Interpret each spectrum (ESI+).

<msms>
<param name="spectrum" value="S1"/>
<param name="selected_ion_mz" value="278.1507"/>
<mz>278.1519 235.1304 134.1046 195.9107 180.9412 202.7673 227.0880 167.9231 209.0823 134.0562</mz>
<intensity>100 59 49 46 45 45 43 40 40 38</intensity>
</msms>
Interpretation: Ion formula C17H21NNaO+; adduct and structure open. Another ion of the same compound would help confirm this. Some main peaks are unassigned, so the spectrum may be mixed. RT 231 s.

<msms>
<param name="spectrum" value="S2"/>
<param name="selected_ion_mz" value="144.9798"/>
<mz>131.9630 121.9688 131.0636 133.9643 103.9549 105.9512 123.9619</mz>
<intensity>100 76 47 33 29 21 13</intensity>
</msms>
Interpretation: Reads as inorganic or metal-containing ion. RT 421 s.

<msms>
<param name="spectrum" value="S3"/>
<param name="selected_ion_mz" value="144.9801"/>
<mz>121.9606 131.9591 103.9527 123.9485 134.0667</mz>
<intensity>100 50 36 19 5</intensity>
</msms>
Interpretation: Reads as inorganic or metal-containing ion. RT 457 s.

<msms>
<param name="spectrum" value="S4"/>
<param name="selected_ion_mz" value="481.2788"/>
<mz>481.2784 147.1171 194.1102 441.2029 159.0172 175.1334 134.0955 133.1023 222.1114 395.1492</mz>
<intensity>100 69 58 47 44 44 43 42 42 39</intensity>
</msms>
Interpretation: Tentative composition C30H38N2NaO2+. Another ion of the same compound would help confirm this. RT 489 s.
Annotated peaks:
- 133.1023 C10H13+
- 147.1171 C11H15+
- 481.2784 C30H38N2NaO2+ precursor

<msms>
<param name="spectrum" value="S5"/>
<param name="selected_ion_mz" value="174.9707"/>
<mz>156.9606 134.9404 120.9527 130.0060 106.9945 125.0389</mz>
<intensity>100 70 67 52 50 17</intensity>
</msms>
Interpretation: Reads as inorganic or metal-containing ion. A better scan would help confirm this. RT 123 s.

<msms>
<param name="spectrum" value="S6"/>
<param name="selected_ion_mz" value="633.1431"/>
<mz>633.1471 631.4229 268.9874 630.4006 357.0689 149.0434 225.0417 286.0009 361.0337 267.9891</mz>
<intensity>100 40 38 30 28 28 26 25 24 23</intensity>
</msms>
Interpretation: Ion C27H30NaO16+, likely [M+Na]+ of C27H30O16; structure open. Another ion of the same compound would help confirm this. RT 465 s.
Annotated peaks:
- 149.0434 C5H9O5+
- 268.9874 C8H6NaO9+
- 633.1471 C27H30NaO16+ precursor

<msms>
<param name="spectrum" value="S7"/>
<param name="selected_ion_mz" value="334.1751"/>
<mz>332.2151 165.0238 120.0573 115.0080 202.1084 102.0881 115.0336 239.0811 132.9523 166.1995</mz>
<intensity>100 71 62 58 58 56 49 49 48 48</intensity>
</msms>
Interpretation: Tentative composition C20H25NNaO2+. Another ion of the same compound would help confirm this. Some main peaks are unassigned, so the spectrum may be mixed. RT 194 s.

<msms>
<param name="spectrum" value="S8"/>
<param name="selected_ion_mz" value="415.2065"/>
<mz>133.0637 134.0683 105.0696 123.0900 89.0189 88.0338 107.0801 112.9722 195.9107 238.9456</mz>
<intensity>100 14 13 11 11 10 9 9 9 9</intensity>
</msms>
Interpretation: Tentative composition C26H27N2O3+. A better scan would help confirm this. RT 339 s.
Annotated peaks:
- 105.0696 C8H9+
- 107.0801 C3H11N2O2+
- 123.0900 C7H11N2+
- 133.0637 C9H9O+

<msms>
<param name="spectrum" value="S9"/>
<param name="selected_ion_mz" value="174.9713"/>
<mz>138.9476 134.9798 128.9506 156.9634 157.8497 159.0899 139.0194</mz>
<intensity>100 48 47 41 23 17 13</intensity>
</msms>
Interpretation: Reads as inorganic or metal-containing ion. A better scan would help confirm this. RT 47 s.

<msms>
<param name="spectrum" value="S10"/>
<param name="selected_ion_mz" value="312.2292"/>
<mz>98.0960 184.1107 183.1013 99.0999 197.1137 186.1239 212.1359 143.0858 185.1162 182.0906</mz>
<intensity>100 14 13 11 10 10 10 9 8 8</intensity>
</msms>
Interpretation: [M+H]+ of C21H29NO; best candidate, uncertain: biperiden, OC(CCN1CCCCC1)(c1ccccc1)C1CC2C=CC1C2. RT 245 s.
Annotated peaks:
- 98.0960 C6H12N+
- 143.0858 C11H11+
- 184.1107 C13H14N+
Chance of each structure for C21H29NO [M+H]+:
- 56% biperiden, OC(CCN1CCCCC1)(c1ccccc1)C1CC2C=CC1C2
- 8% OC(CCN1CCCCC1)(c1ccccc1)C1C2CC3C(C2)C31
- 36% none of these

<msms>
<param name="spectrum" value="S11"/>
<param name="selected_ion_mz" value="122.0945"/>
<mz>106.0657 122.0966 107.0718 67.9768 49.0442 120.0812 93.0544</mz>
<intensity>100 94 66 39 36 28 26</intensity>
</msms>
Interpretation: [M+H]+ of C8H11N; best candidate, uncertain: N,N-Dimethylaniline, CN(C)c1ccccc1. Class: Pyridines and derivatives. RT 489 s.
Annotated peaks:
- 106.0657 C7H8N+
- 122.0966 C8H12N+ precursor
Chance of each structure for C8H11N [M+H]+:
- 56% N,N-Dimethylaniline, CN(C)c1ccccc1
- 5% 2,4,6-Trimethylpyridine, Cc1cc(C)nc(C)c1
- 39% none of these

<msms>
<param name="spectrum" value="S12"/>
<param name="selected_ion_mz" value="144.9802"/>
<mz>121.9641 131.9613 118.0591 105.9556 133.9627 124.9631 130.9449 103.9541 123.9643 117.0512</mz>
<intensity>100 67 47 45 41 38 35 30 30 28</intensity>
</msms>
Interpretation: Reads as inorganic or metal-containing ion. A better scan would help confirm this. RT 521 s.

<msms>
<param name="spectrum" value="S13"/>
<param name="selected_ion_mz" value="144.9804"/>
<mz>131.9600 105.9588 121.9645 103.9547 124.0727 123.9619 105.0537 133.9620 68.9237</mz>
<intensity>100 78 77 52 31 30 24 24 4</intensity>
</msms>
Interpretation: Reads as inorganic or metal-containing ion. RT 488 s.

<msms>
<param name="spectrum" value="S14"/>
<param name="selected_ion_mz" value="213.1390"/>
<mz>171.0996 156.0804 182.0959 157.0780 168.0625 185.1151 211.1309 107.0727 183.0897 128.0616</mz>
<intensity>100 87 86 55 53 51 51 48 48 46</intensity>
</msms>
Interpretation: Tentative composition C14H17N2+. Some main peaks are unassigned, so the spectrum may be mixed. RT 533 s.

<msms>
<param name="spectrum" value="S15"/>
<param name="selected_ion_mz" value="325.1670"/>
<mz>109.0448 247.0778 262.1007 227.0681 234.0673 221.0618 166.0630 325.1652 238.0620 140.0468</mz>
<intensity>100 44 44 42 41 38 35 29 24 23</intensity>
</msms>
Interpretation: [M+H]+ of C20H21FN2O; best candidate, uncertain: Citalopram, CN(C)CCCC1(c2ccc(F)cc2)OCc2cc(C#N)ccc21. RT 214 s.

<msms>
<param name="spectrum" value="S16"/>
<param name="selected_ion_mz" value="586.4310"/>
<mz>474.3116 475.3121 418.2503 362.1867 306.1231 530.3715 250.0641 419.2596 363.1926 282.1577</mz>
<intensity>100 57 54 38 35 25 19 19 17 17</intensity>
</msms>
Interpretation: Ion C36H61NO3P+, likely [M+H]+ of C36H60NO3P; structure open. Class: Benzene and substituted derivatives. RT 531 s.
Annotated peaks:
- 306.1231 C16H21NO3P+
- 362.1867 C20H29NO3P+
- 418.2503 C24H37NO3P+
- 474.3116 C28H45NO3P+
- 530.3715 C32H53NO3P+
Chance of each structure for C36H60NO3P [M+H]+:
- 11% CCCCN(CCCC)P(=O)(Oc1ccc(C(C)(C)C)cc1C(C)(C)C)Oc1ccc(C(C)(C)C)cc1C(C)(C)C (in silico)
- 3% CC(C)(C)c1cc(C(C)(C)C)c(OP(N)(=O)Oc2c(C(C)(C)C)cc(C(C)(C)C)cc2C(C)(C)C)c(C(C)(C)C)c1 (in silico)
- 86% none of these

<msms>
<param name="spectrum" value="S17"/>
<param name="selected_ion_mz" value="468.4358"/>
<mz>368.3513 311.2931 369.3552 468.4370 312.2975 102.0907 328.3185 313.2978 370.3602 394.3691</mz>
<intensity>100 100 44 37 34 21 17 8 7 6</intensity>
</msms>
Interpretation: [M+H]+ of C29H57NO3; a weak lead is CCCCCCCCCCCCCCCCCC(=O)OCCN1C(C)(C)CC(O)CC1(C)C or something close to it. Class: Fatty Acyls. RT 383 s.
Annotated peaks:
- 102.0907 C5H12NO+
- 311.2931 C20H39O2+
- 328.3185 C20H42NO2+
- 368.3513 C23H46NO2+
- 394.3691 C25H48NO2+
- 468.4370 C29H58NO3+ precursor
Chance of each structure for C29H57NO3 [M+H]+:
- 60% CCCCCCCCCCCCCCCCCC(=O)OCCN1C(C)(C)CC(O)CC1(C)C
- 40% none of these

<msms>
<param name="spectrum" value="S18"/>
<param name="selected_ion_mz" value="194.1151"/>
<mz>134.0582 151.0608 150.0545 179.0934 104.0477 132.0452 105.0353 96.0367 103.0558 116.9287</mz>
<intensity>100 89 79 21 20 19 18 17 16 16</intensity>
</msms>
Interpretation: [M+H]+ of C11H15NO2, probably Ethyl 4-(dimethylamino)benzoate, CCOC(=O)c1ccc(N(C)C)cc1. RT 307 s.
Annotated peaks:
- 103.0558 C8H7+
- 104.0477 C7H6N+
- 132.0452 C8H6NO+
- 134.0582 C8H8NO+
- 150.0545 C8H8NO2+

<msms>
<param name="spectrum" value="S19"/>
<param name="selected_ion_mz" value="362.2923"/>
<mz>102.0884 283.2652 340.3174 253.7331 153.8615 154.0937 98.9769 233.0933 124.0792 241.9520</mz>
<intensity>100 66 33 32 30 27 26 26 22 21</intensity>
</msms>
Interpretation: Tentative composition C19H40NO5+. A better scan would help confirm this. Some main peaks are unassigned, so the spectrum may be mixed. RT 337 s.

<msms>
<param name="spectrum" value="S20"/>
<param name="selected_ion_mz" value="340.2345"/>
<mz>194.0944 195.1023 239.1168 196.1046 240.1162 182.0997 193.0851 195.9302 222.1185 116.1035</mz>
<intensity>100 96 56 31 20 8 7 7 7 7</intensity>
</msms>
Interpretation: [M+H]+ of C21H29N3O; best candidate, uncertain: disopyramide, CC(C)N(CCC(C(N)=O)(c1ccccc1)c1ccccn1)C(C)C. RT 206 s.
Annotated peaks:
- 194.0944 C14H12N+
- 239.1168 C15H15N2O+
Chance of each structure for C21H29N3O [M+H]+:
- 56% disopyramide, CC(C)N(CCC(C(N)=O)(c1ccccc1)c1ccccn1)C(C)C
- 44% none of these

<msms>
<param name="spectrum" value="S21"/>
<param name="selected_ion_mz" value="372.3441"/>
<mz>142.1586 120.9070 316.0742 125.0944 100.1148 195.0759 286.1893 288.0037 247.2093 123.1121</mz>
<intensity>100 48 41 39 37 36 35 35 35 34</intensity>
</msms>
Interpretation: Tentative composition C22H46NO3+. A better scan would help confirm this. Some main peaks are unassigned, so the spectrum may be mixed. RT 365 s.

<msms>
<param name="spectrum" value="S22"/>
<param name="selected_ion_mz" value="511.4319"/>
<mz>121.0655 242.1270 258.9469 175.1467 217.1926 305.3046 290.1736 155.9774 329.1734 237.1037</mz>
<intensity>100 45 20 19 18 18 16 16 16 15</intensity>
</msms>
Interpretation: Thonzonium, CCCCCCCCCCCCCCCC[N+](C)(C)CCN(Cc1ccc(OC)cc1)c1ncccn1 or a close isomer (C32H55N4O, [M]+). RT 398 s.

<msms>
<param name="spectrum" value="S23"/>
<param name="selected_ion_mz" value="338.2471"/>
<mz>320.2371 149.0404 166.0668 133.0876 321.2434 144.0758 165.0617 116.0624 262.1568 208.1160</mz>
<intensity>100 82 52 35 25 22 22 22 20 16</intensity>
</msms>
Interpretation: [M+H]+ of C20H35NOS; best candidate, uncertain: suloctidil, CCCCCCCCNC(C)C(O)c1ccc(SC(C)C)cc1. RT 299 s.
Annotated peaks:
- 149.0404 C9H9S+
- 166.0668 C9H12NS+
- 208.1160 C12H18NS+
- 320.2371 C20H34NS+
Chance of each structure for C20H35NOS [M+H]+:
- 56% suloctidil, CCCCCCCCNC(C)C(O)c1ccc(SC(C)C)cc1
- 44% none of these

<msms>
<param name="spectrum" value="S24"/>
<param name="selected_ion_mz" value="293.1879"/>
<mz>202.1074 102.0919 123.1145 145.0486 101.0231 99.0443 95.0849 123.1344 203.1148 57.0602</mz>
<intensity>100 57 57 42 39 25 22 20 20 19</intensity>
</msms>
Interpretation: Tentative composition C16H25N2O3+. A better scan would help confirm this. Some main peaks are unassigned, so the spectrum may be mixed. RT 178 s.

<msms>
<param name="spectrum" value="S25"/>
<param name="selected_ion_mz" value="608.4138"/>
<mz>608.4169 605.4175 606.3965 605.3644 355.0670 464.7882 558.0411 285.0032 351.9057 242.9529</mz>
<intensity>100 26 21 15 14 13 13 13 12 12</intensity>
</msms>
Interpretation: Reads as siloxane background ion. A better scan would help confirm this. RT 529 s.

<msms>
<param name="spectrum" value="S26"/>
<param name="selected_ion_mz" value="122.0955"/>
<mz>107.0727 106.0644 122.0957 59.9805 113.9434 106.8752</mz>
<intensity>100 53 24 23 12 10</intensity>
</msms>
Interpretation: [M+H]+ of C8H11N, probably N,N-Dimethylaniline, CN(C)c1ccccc1. RT 454 s.
Annotated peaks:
- 106.0644 C7H8N+
- 122.0957 C8H12N+ precursor
Chance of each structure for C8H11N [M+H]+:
- 70% N,N-Dimethylaniline, CN(C)c1ccccc1
- 7% 2,4,6-Trimethylpyridine, Cc1cc(C)nc(C)c1
- 23% none of these

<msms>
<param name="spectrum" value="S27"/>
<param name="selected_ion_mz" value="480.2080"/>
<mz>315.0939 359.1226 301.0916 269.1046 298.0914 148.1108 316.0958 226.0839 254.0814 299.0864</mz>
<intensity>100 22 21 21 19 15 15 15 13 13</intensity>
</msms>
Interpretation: Tentative composition C26H30N3O6+. RT 255 s.
Annotated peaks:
- 148.1108 C10H14N+
- 254.0814 C15H12NO3+
- 269.1046 C19H13N2+
- 315.0939 C16H15N2O5+
Chance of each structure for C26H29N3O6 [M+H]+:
- 26% Nicardipine, COC(=O)C1=C(C)NC(C)=C(C(=O)OCCN(C)Cc2ccccc2)C1c1cccc([N+](=O)[O-])c1
- 74% none of these

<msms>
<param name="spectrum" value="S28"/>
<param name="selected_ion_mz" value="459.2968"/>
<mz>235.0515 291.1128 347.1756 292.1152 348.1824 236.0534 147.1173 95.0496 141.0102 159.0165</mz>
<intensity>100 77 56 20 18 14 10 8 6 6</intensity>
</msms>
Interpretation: Ion C28H44O3P+, likely [M+H]+ of C28H43O3P; structure open. Class: Benzene and substituted derivatives. RT 487 s.
Annotated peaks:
- 147.1173 C11H15+
- 291.1128 C16H20O3P+
- 347.1756 C20H28O3P+
Chance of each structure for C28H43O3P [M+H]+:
- 49% bis(2,4-ditert-butylphenyl) hydrogen phosphite, CC(C)(C)c1ccc(OP(O)Oc2ccc(C(C)(C)C)cc2C(C)(C)C)c(C(C)(C)C)c1
- 3% bis(3,5-ditert-butylphenyl) hydrogen phosphite, CC(C)(C)c1cc(OP(O)Oc2cc(C(C)(C)C)cc(C(C)(C)C)c2)cc(C(C)(C)C)c1
- 3% bis(3,4-ditert-butylphenyl) hydrogen phosphite, CC(C)(C)c1ccc(OP(O)Oc2ccc(C(C)(C)C)c(C(C)(C)C)c2)cc1C(C)(C)C
- 45% none of these

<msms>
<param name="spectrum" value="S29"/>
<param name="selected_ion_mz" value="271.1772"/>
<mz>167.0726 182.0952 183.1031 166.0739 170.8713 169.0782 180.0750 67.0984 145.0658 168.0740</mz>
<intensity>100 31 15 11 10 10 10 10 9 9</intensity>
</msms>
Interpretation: [M+H]+ of C17H22N2O; best candidate, uncertain: Doxylamine, CN(C)CCOC(C)(c1ccccc1)c1ccccn1. RT 175 s.
Annotated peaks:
- 145.0658 C10H9O+
- 182.0952 C13H12N+
Chance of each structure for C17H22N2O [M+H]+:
- 52% Doxylamine, CN(C)CCOC(C)(c1ccccc1)c1ccccn1
- 48% none of these

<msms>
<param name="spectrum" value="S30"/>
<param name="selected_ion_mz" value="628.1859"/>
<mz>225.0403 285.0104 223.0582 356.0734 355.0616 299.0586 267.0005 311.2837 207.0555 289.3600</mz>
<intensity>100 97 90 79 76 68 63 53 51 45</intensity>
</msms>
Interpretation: Tentative composition C27H34NO16+. RT 467 s.

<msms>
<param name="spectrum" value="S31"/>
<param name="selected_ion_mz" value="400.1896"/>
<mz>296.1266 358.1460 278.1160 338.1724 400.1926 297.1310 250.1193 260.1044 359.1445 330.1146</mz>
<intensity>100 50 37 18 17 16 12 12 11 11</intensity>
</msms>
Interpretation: Reads as metal adduct ion. RT 429 s.

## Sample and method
Mass spectrometer: maXis
Extract: methanol
Run type: standard
Dose: 10 µM
Project: NIH Pharmacologically Active Library
